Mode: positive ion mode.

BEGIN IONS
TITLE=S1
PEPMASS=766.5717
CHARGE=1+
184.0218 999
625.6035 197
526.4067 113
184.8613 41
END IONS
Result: Best ion formula, uncertain: C44H81NO7P+. A better scan would help confirm this. Much of the strong signal is not assigned to this ion. Retention 19.3 min.

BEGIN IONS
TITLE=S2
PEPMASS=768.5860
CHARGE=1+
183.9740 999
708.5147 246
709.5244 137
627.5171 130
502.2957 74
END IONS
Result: Best ion formula, uncertain: C44H83NO7P+. Much of the strong signal is not assigned to this ion. Retention 19.9 min.

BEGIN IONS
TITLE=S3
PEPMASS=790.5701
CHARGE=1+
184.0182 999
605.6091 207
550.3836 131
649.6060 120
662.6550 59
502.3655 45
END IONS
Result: Best ion formula, uncertain: C46H81NO7P+. Much of the strong signal is not assigned to this ion. Retention 18.8 min.

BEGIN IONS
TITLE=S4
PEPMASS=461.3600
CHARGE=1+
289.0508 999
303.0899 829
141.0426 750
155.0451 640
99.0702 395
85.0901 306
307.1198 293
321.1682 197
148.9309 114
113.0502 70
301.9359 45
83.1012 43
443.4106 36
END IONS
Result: Best ion formula, uncertain: C29H49O4+. A better scan would help confirm this. Much of the strong signal is not assigned to this ion. Retention 16.5 min.

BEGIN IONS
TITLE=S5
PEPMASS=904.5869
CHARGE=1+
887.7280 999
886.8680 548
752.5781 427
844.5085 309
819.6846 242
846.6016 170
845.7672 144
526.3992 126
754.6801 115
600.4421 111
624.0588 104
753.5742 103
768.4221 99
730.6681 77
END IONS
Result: Best ion formula, uncertain: C47H87NO13P+. Retention 16.6 min.

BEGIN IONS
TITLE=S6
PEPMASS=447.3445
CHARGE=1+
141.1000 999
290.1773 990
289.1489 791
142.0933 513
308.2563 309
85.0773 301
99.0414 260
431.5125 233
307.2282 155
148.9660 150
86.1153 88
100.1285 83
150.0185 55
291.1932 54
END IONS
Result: Best ion formula, uncertain: C28H47O4+. A better scan would help confirm this. Much of the strong signal is not assigned to this ion. Retention 16.0 min.

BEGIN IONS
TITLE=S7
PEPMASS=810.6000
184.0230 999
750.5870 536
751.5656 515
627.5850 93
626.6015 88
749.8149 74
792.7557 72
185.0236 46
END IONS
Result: Likely formula C46H84NO8P ([M+H]+, ion C46H85NO8P+). Retention 20.8 min.

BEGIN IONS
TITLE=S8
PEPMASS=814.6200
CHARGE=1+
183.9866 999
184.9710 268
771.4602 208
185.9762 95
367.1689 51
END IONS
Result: Best ion formula, uncertain: C46H87NO8P+. What was isolated is the M+2 isotope of that ion. Retention 21.3 min.

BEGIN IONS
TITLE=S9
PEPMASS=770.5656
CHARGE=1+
184.0392 999 C11H6NO2+
646.5497 436 C37H77NO5P+ (C6H4O3 lost)
645.5646 249
END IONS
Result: Likely formula C43H80NO8P ([M+H]+, ion C43H81NO8P+). Class: Glycerophospholipids. Confidence 0.86. Retention 17.9 min.

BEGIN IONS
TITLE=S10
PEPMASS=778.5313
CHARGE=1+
595.4683 999
146.9815 601 C2H5NaO4P+
573.4863 278 C37H65O4+
719.4601 214 C39H69NaO8P+ (C3H9N lost)
184.0730 84
778.5325 65 C42H78NNaO8P+ precursor
463.2211 50 C23H37NaO6P+
313.2731 38
596.4742 36
END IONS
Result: Best ion formula, uncertain: C42H78NNaO8P+. Class: Glycerophospholipids. Confidence 0.51. Retention 17.7 min.

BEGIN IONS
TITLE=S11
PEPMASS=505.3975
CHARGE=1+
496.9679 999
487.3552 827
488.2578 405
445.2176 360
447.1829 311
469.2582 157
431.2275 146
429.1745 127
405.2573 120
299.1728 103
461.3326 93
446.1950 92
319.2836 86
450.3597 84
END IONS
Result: Best ion formula, uncertain: C30H53N2O4+. A better scan would help confirm this. Much of the strong signal is not assigned to this ion. Retention 16.3 min.

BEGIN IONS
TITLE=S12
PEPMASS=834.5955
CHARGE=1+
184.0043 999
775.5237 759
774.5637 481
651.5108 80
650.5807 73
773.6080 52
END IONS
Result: Best ion formula, uncertain: C48H85NO8P+. A better scan would help confirm this. Retention 19.5 min.

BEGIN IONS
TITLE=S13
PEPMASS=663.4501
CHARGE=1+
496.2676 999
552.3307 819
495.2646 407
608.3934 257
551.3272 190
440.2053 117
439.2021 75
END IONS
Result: [M+H]+ of C42H63O4P, probably Tris(2,4-di-tert-butylphenyl)phosphate, CC(C)(C)c1ccc(OP(=O)(Oc2ccc(C(C)(C)C)cc2C(C)(C)C)Oc2ccc(C(C)(C)C)cc2C(C)(C)C)c(C(C)(C)C)c1. Much of the strong signal is not assigned to this ion. Retention 20.9 min.

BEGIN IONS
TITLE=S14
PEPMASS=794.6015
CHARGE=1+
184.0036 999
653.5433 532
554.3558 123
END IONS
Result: Best ion formula, uncertain: C46H85NO7P+. Retention 20.8 min.

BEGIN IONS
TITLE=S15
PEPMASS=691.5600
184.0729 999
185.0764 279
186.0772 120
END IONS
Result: Likely inorganic or metal-containing ion. A better scan would help confirm this. Confidence 0.78. Retention 16.8 min.

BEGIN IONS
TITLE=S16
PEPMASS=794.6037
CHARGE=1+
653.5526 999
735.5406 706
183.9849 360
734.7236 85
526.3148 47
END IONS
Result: Best ion formula, uncertain: C46H85NO7P+. A better scan would help confirm this. Much of the strong signal is not assigned to this ion. Retention 21.4 min.

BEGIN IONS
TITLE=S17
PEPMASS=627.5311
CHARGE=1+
341.3041 999 C21H41O3+
627.5327 396 C41H71O4+ precursor
95.0851 287 C7H11+
119.0852 226 C9H11+
203.1791 215 C15H23+
91.0537 192 C7H7+
133.1009 185 C10H13+
109.1008 178 C8H13+
105.0695 165 C8H9+
93.0694 111 C7H9+
395.3143 108 C24H43O4+
123.1165 98 C9H15+
121.1008 97 C9H13+
97.1007 93 C7H13+
END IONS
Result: Best ion formula, uncertain: C41H71O4+. Retention 16.4 min.

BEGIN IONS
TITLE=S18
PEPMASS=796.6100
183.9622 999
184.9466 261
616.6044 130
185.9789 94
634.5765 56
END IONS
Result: Best ion formula, uncertain: C46H85NO7P+. What was isolated is the M+2 isotope of that ion. Retention 19.9 min.

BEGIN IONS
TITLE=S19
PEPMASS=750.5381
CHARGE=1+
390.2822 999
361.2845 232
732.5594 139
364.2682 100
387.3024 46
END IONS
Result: Best ion formula, uncertain: C43H77NO7P+. Retention 20.1 min.

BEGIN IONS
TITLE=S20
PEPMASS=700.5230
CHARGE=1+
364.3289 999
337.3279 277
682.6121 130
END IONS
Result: Best ion formula, uncertain: C39H75NO7P+. A better scan would help confirm this. Retention 20.2 min.

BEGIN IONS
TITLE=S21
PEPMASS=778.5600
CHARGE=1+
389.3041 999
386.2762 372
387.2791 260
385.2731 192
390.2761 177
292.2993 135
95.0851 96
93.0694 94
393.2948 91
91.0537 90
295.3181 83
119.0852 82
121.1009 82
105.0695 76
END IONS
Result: Small ions: 121.1009 C9H13+, 119.0852 C9H11+, 105.0695 C8H9+, 95.0851 C7H11+, 93.0694 C7H9+, 91.0537 C7H7+. Retention 21.3 min.

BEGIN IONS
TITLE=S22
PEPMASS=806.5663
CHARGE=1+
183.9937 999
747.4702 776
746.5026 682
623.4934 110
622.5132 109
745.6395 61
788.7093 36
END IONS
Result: Best ion formula, uncertain: C46H81NO8P+. A better scan would help confirm this. Much of the strong signal is not assigned to this ion. Retention 18.3 min.

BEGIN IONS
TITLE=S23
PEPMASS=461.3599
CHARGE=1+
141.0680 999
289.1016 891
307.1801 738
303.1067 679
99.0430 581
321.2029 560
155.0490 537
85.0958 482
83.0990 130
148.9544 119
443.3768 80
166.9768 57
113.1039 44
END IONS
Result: The ion is C29H49O4+. A better scan would help confirm this. Much of the strong signal is not assigned to this ion. Retention 15.8 min.

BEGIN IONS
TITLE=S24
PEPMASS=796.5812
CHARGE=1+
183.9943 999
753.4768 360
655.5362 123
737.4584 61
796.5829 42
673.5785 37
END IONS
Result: Best ion formula, uncertain: C45H83NO8P+. Confidence 0.61. Retention 19.6 min.

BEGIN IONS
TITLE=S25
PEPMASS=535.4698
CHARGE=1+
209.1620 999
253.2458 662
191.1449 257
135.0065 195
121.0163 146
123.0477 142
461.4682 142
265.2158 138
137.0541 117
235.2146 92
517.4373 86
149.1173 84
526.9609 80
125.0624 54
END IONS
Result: The ion is C34H63O4+. A better scan would help confirm this. Retention 17.8 min.

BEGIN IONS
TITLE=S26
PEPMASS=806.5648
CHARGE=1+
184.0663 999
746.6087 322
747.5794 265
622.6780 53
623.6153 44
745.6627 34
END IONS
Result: Best ion formula, uncertain: C46H81NO8P+. A better scan would help confirm this. Retention 17.3 min.

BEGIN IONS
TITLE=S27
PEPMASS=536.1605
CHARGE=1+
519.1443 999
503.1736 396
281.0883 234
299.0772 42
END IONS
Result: Likely siloxane background ion. A better scan would help confirm this. Confidence 0.93. Retention 18.5 min.

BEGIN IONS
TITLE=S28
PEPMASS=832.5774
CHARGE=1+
649.5148 999
146.9813 380 C2H5NaO4P+
773.5064 170 C43H75NaO8P+ (C3H9N lost)
627.5325 152
341.3039 70 C21H41O3+
832.5799 45 C46H84NNaO8P+ precursor
489.2363 41 C25H39NaO6P+
END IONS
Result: A weak lead: PC 38:4, C46H84NO8P, [M+Na]+. Confidence 0.50. Retention 20.4 min.

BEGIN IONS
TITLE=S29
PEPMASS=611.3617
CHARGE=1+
499.2382 999 C32H36O3P+ (C8H16 lost)
555.3012 250 C36H44O3P+ (C4H8 lost)
443.1763 124 C28H28O3P+ (C12H24 lost)
END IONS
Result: Best ion formula, uncertain: C40H52O3P+. Class: Benzene and substituted derivatives. Confidence 0.66. Retention 16.2 min.
Possible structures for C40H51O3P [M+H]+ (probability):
CC(C)(C)c1ccc(OP(Oc2ccc(-c3ccccc3)cc2)Oc2ccc(C(C)(C)C)cc2C(C)(C)C)c(C(C)(C)C)c1 (in silico) (10%)
not listed (90%)

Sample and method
Organism or sample type: Homo sapiens
MS platform: LTQ Velos ETD
Material: blood plasma
Clinical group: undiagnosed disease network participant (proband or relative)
Method: LC-MS/MS lipidomics, positive mode
Data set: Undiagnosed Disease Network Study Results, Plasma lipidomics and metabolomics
